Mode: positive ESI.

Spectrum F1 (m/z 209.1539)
1) m/z = 43.017 | RelativeIntensity = 37 | id = C2H3O+ loss of C11H18O
2) m/z = 55.055 | RelativeIntensity = 32 | id = C4H7+ loss of C9H14O2
3) m/z = 67.052 | RelativeIntensity = 22
4) m/z = 79.055 | RelativeIntensity = 100
5) m/z = 81.070 | RelativeIntensity = 53 | id = C6H9+ loss of C7H12O2
6) m/z = 85.027 | RelativeIntensity = 32
7) m/z = 91.054 | RelativeIntensity = 78 | id = C7H7+ loss of C6H14O2
8) m/z = 93.070 | RelativeIntensity = 29 | id = C7H9+ loss of C6H12O2
9) m/z = 95.086 | RelativeIntensity = 54 | id = C7H11+ loss of C6H10O2
10) m/z = 109.101 | RelativeIntensity = 36 | id = C8H13+ loss of C5H8O2
11) m/z = 111.079 | RelativeIntensity = 36
12) m/z = 121.100 | RelativeIntensity = 73 | id = C9H13+ loss of C4H8O2
13) m/z = 133.100 | RelativeIntensity = 92 | id = C10H13+ loss of C3H8O2
14) m/z = 145.095 | RelativeIntensity = 13
Assignment: Ion formula C13H21O2+; adduct and structure open. Observed at 11 s.

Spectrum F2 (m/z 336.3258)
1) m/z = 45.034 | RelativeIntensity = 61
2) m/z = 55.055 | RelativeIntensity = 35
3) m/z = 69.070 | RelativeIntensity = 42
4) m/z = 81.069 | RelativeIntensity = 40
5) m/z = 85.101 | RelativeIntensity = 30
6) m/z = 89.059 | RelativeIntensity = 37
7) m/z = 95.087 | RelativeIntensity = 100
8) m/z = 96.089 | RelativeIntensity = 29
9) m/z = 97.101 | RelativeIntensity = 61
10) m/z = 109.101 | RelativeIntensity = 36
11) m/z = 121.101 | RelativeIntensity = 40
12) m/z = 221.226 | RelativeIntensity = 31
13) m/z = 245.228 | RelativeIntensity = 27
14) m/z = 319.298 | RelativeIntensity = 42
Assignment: Ion formula probably C22H42NO+. Observed at 5 s.

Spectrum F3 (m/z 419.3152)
1) m/z = 43.054 | RelativeIntensity = 15 | id = C3H7+
2) m/z = 57.070 | RelativeIntensity = 21 | id = C4H9+
3) m/z = 59.059 | RelativeIntensity = 6
4) m/z = 71.085 | RelativeIntensity = 100 | id = C5H11+
5) m/z = 72.082 | RelativeIntensity = 6
6) m/z = 85.100 | RelativeIntensity = 22 | id = C6H13+
7) m/z = 86.103 | RelativeIntensity = 7
8) m/z = 107.086 | RelativeIntensity = 8 | id = C8H11+
9) m/z = 119.049 | RelativeIntensity = 8 | id = C8H7O+
10) m/z = 130.159 | RelativeIntensity = 8
11) m/z = 149.022 | RelativeIntensity = 84 | id = C8H5O3+
12) m/z = 150.024 | RelativeIntensity = 9
13) m/z = 234.114 | RelativeIntensity = 8
14) m/z = 360.183 | RelativeIntensity = 6
Assignment: Tentatively Diisononyl phthalate, CC(C)CCCCCCOC(=O)c1ccccc1C(=O)OCCCCCCC(C)C or a related isomer (C26H42O4, [M+H]+). Class: Benzene and substituted derivatives. A better scan would help confirm this. Observed at 82 s.
Chance of each structure for C26H42O4 [M+H]+: Diisononyl phthalate, CC(C)CCCCCCOC(=O)c1ccccc1C(=O)OCCCCCCC(C)C: 0.54; Bis(3,5,5-trimethylhexyl) phthalate, CC(CCOC(=O)c1ccccc1C(=O)OCCC(C)CC(C)(C)C)CC(C)(C)C: 0.05; bis(2,4-dimethylheptyl) benzene-1,2-dicarboxylate, CCCC(C)CC(C)COC(=O)c1ccccc1C(=O)OCC(C)CC(C)CCC: 0.03; something else: 0.38

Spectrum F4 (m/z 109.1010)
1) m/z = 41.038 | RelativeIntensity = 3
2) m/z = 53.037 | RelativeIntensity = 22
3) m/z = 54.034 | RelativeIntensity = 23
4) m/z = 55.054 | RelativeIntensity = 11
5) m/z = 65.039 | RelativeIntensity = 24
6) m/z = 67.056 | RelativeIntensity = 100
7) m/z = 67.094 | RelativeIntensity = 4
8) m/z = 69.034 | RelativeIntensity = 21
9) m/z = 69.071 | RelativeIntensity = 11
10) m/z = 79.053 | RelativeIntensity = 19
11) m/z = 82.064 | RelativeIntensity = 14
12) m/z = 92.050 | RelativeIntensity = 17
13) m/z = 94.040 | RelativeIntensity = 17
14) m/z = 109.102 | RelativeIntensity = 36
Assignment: Ion formula C8H13+; adduct and structure open. A better scan would help confirm this. Much of the strong signal is not assigned to this ion. Observed at 19 s.

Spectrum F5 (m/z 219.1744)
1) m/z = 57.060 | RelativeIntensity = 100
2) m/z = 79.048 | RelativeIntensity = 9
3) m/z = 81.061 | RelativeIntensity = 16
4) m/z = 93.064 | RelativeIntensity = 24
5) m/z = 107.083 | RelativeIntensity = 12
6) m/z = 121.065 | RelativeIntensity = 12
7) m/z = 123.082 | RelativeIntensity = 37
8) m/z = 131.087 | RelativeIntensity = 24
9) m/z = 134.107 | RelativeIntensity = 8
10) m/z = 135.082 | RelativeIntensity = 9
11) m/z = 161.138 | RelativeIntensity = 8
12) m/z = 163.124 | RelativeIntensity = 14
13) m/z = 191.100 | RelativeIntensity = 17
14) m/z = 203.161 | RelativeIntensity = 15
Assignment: Ion formula probably C15H23O+. This spectrum alone may not be enough to confirm it. Much of the strong signal is not assigned to this ion. Observed at 51 s.

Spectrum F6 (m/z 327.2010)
1) m/z = 45.034 | RelativeIntensity = 98 | id = C2H5O+
2) m/z = 59.048 | RelativeIntensity = 3
3) m/z = 84.081 | RelativeIntensity = 3
4) m/z = 87.044 | RelativeIntensity = 4 | id = C4H7O2+
5) m/z = 89.059 | RelativeIntensity = 100 | id = C4H9O2+
6) m/z = 98.985 | RelativeIntensity = 6
7) m/z = 131.086 | RelativeIntensity = 2
8) m/z = 133.085 | RelativeIntensity = 40 | id = C6H13O3+ loss of C8H18O5
9) m/z = 165.088 | RelativeIntensity = 3
10) m/z = 177.112 | RelativeIntensity = 5 | id = C8H17O4+ loss of C6H14O4
11) m/z = 189.163 | RelativeIntensity = 2
Assignment: Likely heptaethylene glycol, OCCOCCOCCOCCOCCOCCOCCO or a close isomer (C14H30O8, [M+H]+). Class: Organooxygen compounds. Observed at 97 s.
Chance of each structure for C14H30O8 [M+H]+: heptaethylene glycol, OCCOCCOCCOCCOCCOCCOCCO: 0.46; something else: 0.54

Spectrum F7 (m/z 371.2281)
1) m/z = 45.034 | RelativeIntensity = 79 | id = C2H5O+
2) m/z = 46.065 | RelativeIntensity = 3
3) m/z = 57.070 | RelativeIntensity = 3
4) m/z = 73.067 | RelativeIntensity = 3
5) m/z = 87.045 | RelativeIntensity = 6 | id = C4H7O2+
6) m/z = 89.060 | RelativeIntensity = 100 | id = C4H9O2+ (piece *CCOCCO)
7) m/z = 131.068 | RelativeIntensity = 3
8) m/z = 133.085 | RelativeIntensity = 42 | id = C6H13O3+ (piece *CCOCCOCCO)
9) m/z = 134.086 | RelativeIntensity = 4
10) m/z = 155.070 | RelativeIntensity = 4 | id = C8H11O3+
11) m/z = 177.113 | RelativeIntensity = 11 | id = C8H17O4+ (piece *CCOCCOCCOCCO)
12) m/z = 179.069 | RelativeIntensity = 3
13) m/z = 221.139 | RelativeIntensity = 3
14) m/z = 353.125 | RelativeIntensity = 3
Assignment: Likely Octaethylene glycol, OCCOCCOCCOCCOCCOCCOCCOCCO (C16H34O9, [M+H]+). Class: Organooxygen compounds. A better scan would help confirm this. Observed at 99 s.
Chance of each structure for C16H34O9 [M+H]+: Octaethylene glycol, OCCOCCOCCOCCOCCOCCOCCOCCO: 0.81; something else: 0.19

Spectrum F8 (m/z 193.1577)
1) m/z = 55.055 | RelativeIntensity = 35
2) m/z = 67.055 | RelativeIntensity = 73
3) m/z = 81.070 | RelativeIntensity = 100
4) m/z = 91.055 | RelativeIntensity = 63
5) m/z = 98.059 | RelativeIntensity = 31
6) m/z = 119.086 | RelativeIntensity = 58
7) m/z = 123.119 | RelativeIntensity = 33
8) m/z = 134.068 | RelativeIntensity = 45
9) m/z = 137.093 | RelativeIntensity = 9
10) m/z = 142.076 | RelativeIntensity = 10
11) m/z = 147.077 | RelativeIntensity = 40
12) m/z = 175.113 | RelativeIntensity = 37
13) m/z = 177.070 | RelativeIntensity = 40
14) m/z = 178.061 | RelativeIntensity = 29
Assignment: Fragments with one fitting formula: 119.086 C9H11+, 91.055 C7H7+, 81.070 C6H9+, 67.055 C5H7+. No confident formula. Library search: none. Observed at 39 s.

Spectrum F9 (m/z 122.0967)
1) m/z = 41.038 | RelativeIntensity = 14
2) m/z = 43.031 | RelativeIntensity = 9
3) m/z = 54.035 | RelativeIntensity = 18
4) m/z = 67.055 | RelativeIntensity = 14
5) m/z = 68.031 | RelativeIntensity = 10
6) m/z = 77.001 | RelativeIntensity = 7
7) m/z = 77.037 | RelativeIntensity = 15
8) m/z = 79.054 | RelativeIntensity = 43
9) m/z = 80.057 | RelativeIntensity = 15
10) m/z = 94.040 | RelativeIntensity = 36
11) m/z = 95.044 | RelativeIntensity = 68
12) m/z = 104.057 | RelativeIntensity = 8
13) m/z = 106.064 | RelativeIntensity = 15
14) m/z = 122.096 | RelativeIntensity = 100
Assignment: Ion formula C8H12N+; adduct and structure open. Observed at 21 s.

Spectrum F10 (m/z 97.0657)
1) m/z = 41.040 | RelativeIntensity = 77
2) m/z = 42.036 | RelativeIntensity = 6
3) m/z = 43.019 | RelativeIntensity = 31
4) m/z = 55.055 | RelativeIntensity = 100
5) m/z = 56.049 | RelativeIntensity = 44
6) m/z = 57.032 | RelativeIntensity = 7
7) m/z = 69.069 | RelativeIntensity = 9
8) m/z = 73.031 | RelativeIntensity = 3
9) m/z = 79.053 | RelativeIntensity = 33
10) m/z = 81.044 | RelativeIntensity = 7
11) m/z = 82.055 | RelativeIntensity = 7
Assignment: Neutral losses: C2H2O to 55.055. Fragments with one fitting formula: 55.055 C4H7+. No confident formula. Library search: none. Observed at 27 s.

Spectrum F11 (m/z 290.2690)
1) m/z = 43.054 | RelativeIntensity = 21 | id = C3H7+
2) m/z = 56.049 | RelativeIntensity = 29 | id = C3H6N+
3) m/z = 58.066 | RelativeIntensity = 13 | id = C3H8N+
4) m/z = 71.048 | RelativeIntensity = 10 | id = C4H7O+
5) m/z = 74.060 | RelativeIntensity = 24 | id = C3H8NO+
6) m/z = 88.075 | RelativeIntensity = 13 | id = C4H10NO+
7) m/z = 100.112 | RelativeIntensity = 14 | id = C6H14N+ loss of C10H22O3
8) m/z = 122.081 | RelativeIntensity = 24 | id = C4H12NO3+ loss of C12H24
9) m/z = 123.081 | RelativeIntensity = 14 | id = C8H11O+ loss of C8H25NO2
10) m/z = 143.083 | RelativeIntensity = 15
11) m/z = 149.092 | RelativeIntensity = 11
12) m/z = 242.246 | RelativeIntensity = 64
13) m/z = 244.058 | RelativeIntensity = 10
14) m/z = 290.270 | RelativeIntensity = 100 | id = precursor
Assignment: Ion formula probably C16H36NO3+. Observed at 128 s.
Chance of each structure: 16-hydroxypalmitic acid, O=C(O)CCCCCCCCCCCCCCCO as [M+NH4]+: 0.26; N,N-bis(2-hydroxyethyl)dodecan-1-amine oxide, CCCCCCCCCCCC[N+]([O-])(CCO)CCO as [M+H]+: 0.05; something else: 0.69

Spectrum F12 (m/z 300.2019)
1) m/z = 43.019 | RelativeIntensity = 7 | id = C2H3O+
2) m/z = 45.034 | RelativeIntensity = 68 | id = C2H5O+
3) m/z = 72.044 | RelativeIntensity = 4
4) m/z = 89.060 | RelativeIntensity = 100 | id = C4H9O2+
5) m/z = 100.114 | RelativeIntensity = 6
6) m/z = 115.054 | RelativeIntensity = 8 | id = C9H7+ loss of C3H23NO7
7) m/z = 121.099 | RelativeIntensity = 6
8) m/z = 133.085 | RelativeIntensity = 36 | id = C6H13O3+ loss of C6H17NO4
9) m/z = 134.088 | RelativeIntensity = 4
10) m/z = 159.081 | RelativeIntensity = 6
11) m/z = 165.163 | RelativeIntensity = 8
12) m/z = 175.137 | RelativeIntensity = 6
13) m/z = 238.181 | RelativeIntensity = 10
14) m/z = 272.235 | RelativeIntensity = 4
Assignment: Likely Hexaethylene glycol, OCCOCCOCCOCCOCCOCCO or a close isomer (C12H26O7, [M+NH4]+). Observed at 130 s.
Chance of each structure for C12H26O7 [M+NH4]+: Hexaethylene glycol, OCCOCCOCCOCCOCCOCCO: 0.44; something else: 0.56

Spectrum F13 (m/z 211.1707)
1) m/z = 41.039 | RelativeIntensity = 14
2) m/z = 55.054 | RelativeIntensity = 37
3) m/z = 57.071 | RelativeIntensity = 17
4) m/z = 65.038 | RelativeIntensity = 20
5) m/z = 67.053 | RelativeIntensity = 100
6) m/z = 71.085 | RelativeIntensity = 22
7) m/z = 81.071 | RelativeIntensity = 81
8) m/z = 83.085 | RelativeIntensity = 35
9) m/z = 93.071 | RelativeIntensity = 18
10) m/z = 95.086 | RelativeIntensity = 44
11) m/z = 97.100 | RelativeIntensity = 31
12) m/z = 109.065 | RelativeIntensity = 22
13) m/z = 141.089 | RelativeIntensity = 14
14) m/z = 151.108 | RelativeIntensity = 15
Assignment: Fragments with one fitting formula: 109.065 C7H9O+, 95.086 C7H11+, 83.085 C6H11+, 71.085 C5H11+, 65.038 C5H5+, 55.054 C4H7+. No confident formula. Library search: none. Observed at 30 s.

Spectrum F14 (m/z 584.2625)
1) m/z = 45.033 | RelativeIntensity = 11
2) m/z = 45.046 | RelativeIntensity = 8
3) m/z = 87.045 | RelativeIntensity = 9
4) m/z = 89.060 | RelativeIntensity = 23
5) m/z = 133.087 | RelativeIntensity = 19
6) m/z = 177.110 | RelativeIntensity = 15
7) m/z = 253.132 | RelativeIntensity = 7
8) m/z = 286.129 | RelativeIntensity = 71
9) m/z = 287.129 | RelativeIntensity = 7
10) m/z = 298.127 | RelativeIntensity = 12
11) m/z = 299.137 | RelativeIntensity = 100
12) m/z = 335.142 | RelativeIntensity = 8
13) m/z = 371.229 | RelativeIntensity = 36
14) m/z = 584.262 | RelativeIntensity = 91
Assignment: Fragments with one fitting formula: 89.060 C4H9O2+, 45.033 C2H5O+. No confident formula. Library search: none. Observed at 135 s.

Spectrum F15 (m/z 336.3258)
1) m/z = 43.019 | RelativeIntensity = 40 | id = C2H3O+
2) m/z = 55.054 | RelativeIntensity = 30 | id = C4H7+
3) m/z = 57.069 | RelativeIntensity = 36 | id = C4H9+
4) m/z = 69.070 | RelativeIntensity = 100 | id = C5H9+
5) m/z = 81.071 | RelativeIntensity = 59 | id = C6H9+
6) m/z = 91.055 | RelativeIntensity = 36
7) m/z = 95.085 | RelativeIntensity = 39 | id = C7H11+
8) m/z = 97.101 | RelativeIntensity = 98 | id = C7H13+
9) m/z = 109.101 | RelativeIntensity = 90 | id = C8H13+
10) m/z = 121.100 | RelativeIntensity = 61
11) m/z = 129.092 | RelativeIntensity = 32
12) m/z = 151.145 | RelativeIntensity = 33
13) m/z = 167.029 | RelativeIntensity = 29
14) m/z = 301.289 | RelativeIntensity = 31 | id = C22H37+ loss of H2O + NH3
Assignment: Ion formula probably C22H42NO+. Observed at 117 s.

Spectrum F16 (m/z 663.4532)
1) m/z = 45.045 | RelativeIntensity = 20
2) m/z = 57.069 | RelativeIntensity = 3
3) m/z = 77.040 | RelativeIntensity = 20
4) m/z = 100.111 | RelativeIntensity = 6
5) m/z = 189.091 | RelativeIntensity = 5
6) m/z = 191.180 | RelativeIntensity = 6
7) m/z = 281.792 | RelativeIntensity = 4
8) m/z = 495.266 | RelativeIntensity = 29 | id = C30H40O4P+ loss of C12H24
9) m/z = 513.433 | RelativeIntensity = 3
10) m/z = 551.328 | RelativeIntensity = 39 | id = C34H48O4P+ loss of C8H16
11) m/z = 552.341 | RelativeIntensity = 10
12) m/z = 607.393 | RelativeIntensity = 100 | id = C38H56O4P+ loss of C4H8
13) m/z = 608.395 | RelativeIntensity = 16
14) m/z = 663.455 | RelativeIntensity = 88 | id = precursor
Assignment: Ion formula probably C42H64O4P+. This spectrum alone may not be enough to confirm it. Observed at 25 s.
Chance of each structure for C42H63O4P [M+H]+: Tris(2,4-di-tert-butylphenyl)phosphate, CC(C)(C)c1ccc(OP(=O)(Oc2ccc(C(C)(C)C)cc2C(C)(C)C)Oc2ccc(C(C)(C)C)cc2C(C)(C)C)c(C(C)(C)C)c1: 0.17; tris[2-(2,4,4-trimethylpentan-2-yl)phenyl] phosphate, CC(C)(C)CC(C)(C)c1ccccc1OP(=O)(Oc1ccccc1C(C)(C)CC(C)(C)C)Oc1ccccc1C(C)(C)CC(C)(C)C: 0.03; something else: 0.80

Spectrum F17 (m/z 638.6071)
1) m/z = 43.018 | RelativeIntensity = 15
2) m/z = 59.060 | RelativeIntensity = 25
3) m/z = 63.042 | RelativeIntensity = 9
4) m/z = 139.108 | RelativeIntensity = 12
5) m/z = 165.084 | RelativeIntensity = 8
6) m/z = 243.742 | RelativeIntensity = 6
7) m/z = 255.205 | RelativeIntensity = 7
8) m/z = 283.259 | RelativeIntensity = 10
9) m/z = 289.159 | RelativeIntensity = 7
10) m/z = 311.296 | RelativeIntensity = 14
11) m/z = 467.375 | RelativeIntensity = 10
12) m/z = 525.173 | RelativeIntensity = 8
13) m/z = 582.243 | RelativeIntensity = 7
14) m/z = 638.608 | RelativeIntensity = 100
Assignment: Ion formula probably C40H80NO4+. A better scan would help confirm this. Observed at 90 s.

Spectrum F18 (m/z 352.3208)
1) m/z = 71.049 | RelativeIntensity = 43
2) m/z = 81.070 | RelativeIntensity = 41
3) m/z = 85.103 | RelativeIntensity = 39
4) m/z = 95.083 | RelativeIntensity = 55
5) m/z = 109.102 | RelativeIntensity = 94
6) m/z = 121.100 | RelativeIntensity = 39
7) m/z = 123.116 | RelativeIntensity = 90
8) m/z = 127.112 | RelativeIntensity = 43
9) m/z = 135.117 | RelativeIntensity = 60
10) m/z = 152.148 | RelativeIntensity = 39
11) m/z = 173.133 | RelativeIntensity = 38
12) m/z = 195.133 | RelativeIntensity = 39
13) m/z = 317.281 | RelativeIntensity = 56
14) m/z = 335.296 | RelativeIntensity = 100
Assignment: Ion formula C22H42NO2+; adduct and structure open. Observed at 9 s.

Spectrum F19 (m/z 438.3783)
1) m/z = 45.034 | RelativeIntensity = 86 | id = C2H5O+
2) m/z = 89.060 | RelativeIntensity = 100
3) m/z = 133.085 | RelativeIntensity = 91
4) m/z = 151.095 | RelativeIntensity = 27
5) m/z = 156.065 | RelativeIntensity = 17
6) m/z = 177.107 | RelativeIntensity = 10
7) m/z = 178.116 | RelativeIntensity = 10
8) m/z = 184.094 | RelativeIntensity = 23
9) m/z = 193.086 | RelativeIntensity = 14
10) m/z = 196.172 | RelativeIntensity = 17
11) m/z = 212.120 | RelativeIntensity = 9
12) m/z = 239.150 | RelativeIntensity = 94
13) m/z = 249.108 | RelativeIntensity = 10
14) m/z = 361.964 | RelativeIntensity = 13
Assignment: Ion formula probably C23H52NO6+. A better scan would help confirm this. Observed at 13 s.
Chance of each structure for C23H48O6 [M+NH4]+: 2-[2-[2-[2-(2-tridecoxyethoxy)ethoxy]ethoxy]ethoxy]ethanol, CCCCCCCCCCCCCOCCOCCOCCOCCOCCO: 0.24; something else: 0.76

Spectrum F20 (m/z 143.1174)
1) m/z = 43.017 | RelativeIntensity = 3
2) m/z = 55.053 | RelativeIntensity = 3
3) m/z = 69.070 | RelativeIntensity = 12 | id = C5H9+ loss of C2H6N2O
4) m/z = 70.065 | RelativeIntensity = 12 | id = C4H8N+ pyrrolinium (proline/pyrrolidine immonium)
5) m/z = 72.078 | RelativeIntensity = 6
6) m/z = 98.060 | RelativeIntensity = 100 | id = C5H8NO+ loss of C2H7N
7) m/z = 126.091 | RelativeIntensity = 82 | id = C7H12NO+ loss of NH3
8) m/z = 128.061 | RelativeIntensity = 6
Assignment: Likely 1-(3-aminopropyl)pyrrolidin-2-one, NCCCN1CCCC1=O (C7H14N2O, [M+H]+). Class: Pyrrolidines. Observed at 101 s.
Chance of each structure for C7H14N2O [M+H]+: 1-(3-aminopropyl)pyrrolidin-2-one, NCCCN1CCCC1=O: 0.76; something else: 0.24

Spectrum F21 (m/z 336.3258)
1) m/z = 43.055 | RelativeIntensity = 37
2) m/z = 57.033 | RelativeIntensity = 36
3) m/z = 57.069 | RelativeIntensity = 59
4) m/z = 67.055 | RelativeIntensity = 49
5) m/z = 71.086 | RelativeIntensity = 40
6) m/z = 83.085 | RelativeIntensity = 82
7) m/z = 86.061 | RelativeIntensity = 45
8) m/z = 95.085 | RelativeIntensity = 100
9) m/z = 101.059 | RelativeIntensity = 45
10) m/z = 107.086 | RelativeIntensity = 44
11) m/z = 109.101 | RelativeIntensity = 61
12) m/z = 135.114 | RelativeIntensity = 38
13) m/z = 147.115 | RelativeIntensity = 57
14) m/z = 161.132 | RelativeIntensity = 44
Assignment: Ion formula probably C22H42NO+. Observed at 37 s.

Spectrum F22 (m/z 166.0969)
1) m/z = 42.035 | RelativeIntensity = 7 | id = C2H4N+ loss of C6H8N2O
2) m/z = 67.055 | RelativeIntensity = 5 | id = C5H7+ loss of C3H5N3O
3) m/z = 83.060 | RelativeIntensity = 27 | id = C4H7N2+ loss of C4H5NO
4) m/z = 92.054 | RelativeIntensity = 7
5) m/z = 95.071 | RelativeIntensity = 6
6) m/z = 120.080 | RelativeIntensity = 13
7) m/z = 123.080 | RelativeIntensity = 29
8) m/z = 124.087 | RelativeIntensity = 100 | id = C6H10N3+ loss of C2H2O
Assignment: Ion formula probably C8H12N3O+. This spectrum alone may not be enough to confirm it. Observed at 10 s.
Chance of each structure for C8H11N3O [M+H]+: 1-(4,6-dimethyl-1,3,5-triazin-2-yl)propan-2-one, CC(=O)Cc1nc(C)nc(C)n1: 0.11; CC(=O)Nc1cnc(C)nc1C (in silico): 0.06; something else: 0.83

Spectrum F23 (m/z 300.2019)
1) m/z = 43.018 | RelativeIntensity = 4 | id = C2H3O+
2) m/z = 45.034 | RelativeIntensity = 87 | id = C2H5O+
3) m/z = 57.033 | RelativeIntensity = 5 | id = C3H5O+
4) m/z = 69.069 | RelativeIntensity = 7 | id = C5H9+
5) m/z = 89.059 | RelativeIntensity = 100 | id = C4H9O2+
6) m/z = 133.086 | RelativeIntensity = 41 | id = C6H13O3+ loss of C6H17NO4
7) m/z = 148.074 | RelativeIntensity = 4
8) m/z = 149.132 | RelativeIntensity = 5 | id = C11H17+ loss of CH13NO7
9) m/z = 177.112 | RelativeIntensity = 9
10) m/z = 221.139 | RelativeIntensity = 5 | id = C10H21O5+ loss of C2H9NO2
11) m/z = 227.120 | RelativeIntensity = 4
12) m/z = 238.181 | RelativeIntensity = 6
13) m/z = 241.099 | RelativeIntensity = 28
14) m/z = 255.112 | RelativeIntensity = 8
Assignment: Likely Hexaethylene glycol, OCCOCCOCCOCCOCCOCCO or a close isomer (C12H26O7, [M+NH4]+). Observed at 95 s.
Chance of each structure for C12H26O7 [M+NH4]+: Hexaethylene glycol, OCCOCCOCCOCCOCCOCCO: 0.43; something else: 0.57

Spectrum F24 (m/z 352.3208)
1) m/z = 43.017 | RelativeIntensity = 31 | id = C2H3O+
2) m/z = 46.065 | RelativeIntensity = 25
3) m/z = 57.069 | RelativeIntensity = 31
4) m/z = 67.054 | RelativeIntensity = 24 | id = C5H7+
5) m/z = 83.085 | RelativeIntensity = 21 | id = C6H11+
6) m/z = 95.085 | RelativeIntensity = 100 | id = C7H11+
7) m/z = 123.117 | RelativeIntensity = 39 | id = C9H15+
8) m/z = 124.113 | RelativeIntensity = 32
9) m/z = 138.134 | RelativeIntensity = 21
10) m/z = 139.111 | RelativeIntensity = 26
11) m/z = 147.117 | RelativeIntensity = 26 | id = C11H15+
12) m/z = 233.128 | RelativeIntensity = 32
13) m/z = 251.200 | RelativeIntensity = 24 | id = C16H27O2+ loss of C6H15N
14) m/z = 317.288 | RelativeIntensity = 35
Assignment: Ion formula probably C22H42NO2+. Observed at 40 s.

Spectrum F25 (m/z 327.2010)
1) m/z = 45.034 | RelativeIntensity = 89 | id = C2H5O+
2) m/z = 57.070 | RelativeIntensity = 7 | id = C4H9+
3) m/z = 89.061 | RelativeIntensity = 100 | id = C4H9O2+ (piece *CCOCCO)
4) m/z = 97.026 | RelativeIntensity = 12
5) m/z = 97.063 | RelativeIntensity = 18
6) m/z = 98.985 | RelativeIntensity = 14
7) m/z = 109.100 | RelativeIntensity = 6
8) m/z = 111.082 | RelativeIntensity = 8
9) m/z = 133.087 | RelativeIntensity = 29 | id = C6H13O3+ (piece *CCOCCOCCO)
10) m/z = 174.989 | RelativeIntensity = 17
11) m/z = 217.193 | RelativeIntensity = 6
12) m/z = 247.208 | RelativeIntensity = 11
13) m/z = 259.064 | RelativeIntensity = 7
14) m/z = 309.290 | RelativeIntensity = 5
Assignment: Likely heptaethylene glycol, OCCOCCOCCOCCOCCOCCOCCO (C14H30O8, [M+H]+). Class: Organooxygen compounds. A better scan would help confirm this. Observed at 27 s.
Chance of each structure for C14H30O8 [M+H]+: heptaethylene glycol, OCCOCCOCCOCCOCCOCCOCCO: 0.88; something else: 0.12

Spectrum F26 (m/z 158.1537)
1) m/z = 41.039 | RelativeIntensity = 61 | id = C3H5+ loss of C6H15NO
2) m/z = 46.029 | RelativeIntensity = 100 | id = CH4NO+ loss of C8H16
3) m/z = 46.053 | RelativeIntensity = 3
4) m/z = 57.068 | RelativeIntensity = 46
5) m/z = 58.066 | RelativeIntensity = 9 | id = C3H8N+ loss of C6H12O
6) m/z = 71.029 | RelativeIntensity = 22
7) m/z = 74.058 | RelativeIntensity = 34
8) m/z = 74.082 | RelativeIntensity = 3
9) m/z = 102.091 | RelativeIntensity = 45 | id = C5H12NO+ loss of C4H8
10) m/z = 128.063 | RelativeIntensity = 13
11) m/z = 143.069 | RelativeIntensity = 14
Assignment: Ion formula probably C9H20NO+. This spectrum alone may not be enough to confirm it. Observed at 41 s.

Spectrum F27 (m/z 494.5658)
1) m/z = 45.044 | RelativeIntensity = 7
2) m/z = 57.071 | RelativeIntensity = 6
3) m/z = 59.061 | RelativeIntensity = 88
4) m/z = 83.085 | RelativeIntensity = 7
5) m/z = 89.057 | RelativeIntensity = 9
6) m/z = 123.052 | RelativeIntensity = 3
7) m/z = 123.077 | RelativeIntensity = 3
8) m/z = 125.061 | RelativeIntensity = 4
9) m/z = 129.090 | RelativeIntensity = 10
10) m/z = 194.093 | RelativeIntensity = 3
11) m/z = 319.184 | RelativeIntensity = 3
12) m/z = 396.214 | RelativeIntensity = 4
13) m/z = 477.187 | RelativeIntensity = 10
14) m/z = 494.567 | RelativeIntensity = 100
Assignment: Fragments with one fitting formula: 83.085 C6H11+, 59.061 C2H7N2+. No confident formula. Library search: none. Observed at 88 s.

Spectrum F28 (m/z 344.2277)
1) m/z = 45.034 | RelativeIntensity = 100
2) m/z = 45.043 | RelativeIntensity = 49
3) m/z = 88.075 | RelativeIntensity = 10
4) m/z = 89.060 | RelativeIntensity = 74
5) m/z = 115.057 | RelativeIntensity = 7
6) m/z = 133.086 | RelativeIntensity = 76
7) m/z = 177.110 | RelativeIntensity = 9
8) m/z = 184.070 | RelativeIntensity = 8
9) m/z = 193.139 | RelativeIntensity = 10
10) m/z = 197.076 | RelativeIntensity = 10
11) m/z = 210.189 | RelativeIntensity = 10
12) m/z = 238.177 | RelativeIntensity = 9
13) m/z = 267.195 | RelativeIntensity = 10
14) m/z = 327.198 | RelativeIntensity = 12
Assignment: Fragments with one fitting formula: 133.086 C6H13O3+, 89.060 C4H9O2+, 45.034 C2H5O+. No confident formula. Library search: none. Observed at 132 s.

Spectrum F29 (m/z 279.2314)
1) m/z = 44.058 | RelativeIntensity = 54
2) m/z = 57.070 | RelativeIntensity = 100 | id = C4H9+
3) m/z = 79.055 | RelativeIntensity = 36 | id = C6H7+
4) m/z = 81.070 | RelativeIntensity = 65 | id = C6H9+ loss of C12H22O2
5) m/z = 83.085 | RelativeIntensity = 33 | id = C6H11+ loss of C12H20O2
6) m/z = 91.053 | RelativeIntensity = 29 | id = C7H7+ loss of C11H24O2
7) m/z = 93.069 | RelativeIntensity = 92 | id = C7H9+ loss of C11H22O2
8) m/z = 95.084 | RelativeIntensity = 56
9) m/z = 109.100 | RelativeIntensity = 30 | id = C8H13+ loss of C10H18O2
10) m/z = 121.102 | RelativeIntensity = 38 | id = C9H13+ loss of C9H18O2
11) m/z = 123.080 | RelativeIntensity = 45 | id = C8H11O+ loss of C10H20O
12) m/z = 136.122 | RelativeIntensity = 33
13) m/z = 163.112 | RelativeIntensity = 52 | id = C11H15O+ loss of C7H16O
14) m/z = 219.176 | RelativeIntensity = 70
Assignment: A weak lead: FA 18:3, C18H30O2, [M+H]+. Observed at 76 s.

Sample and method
Organism or sample type: Homo sapiens
Mass spectrometer: 6545 Q-TOF LC/MS
Dose: 2 uL injection
Dataset: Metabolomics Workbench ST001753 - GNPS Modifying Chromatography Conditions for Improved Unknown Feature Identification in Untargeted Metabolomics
Tags: GNPS
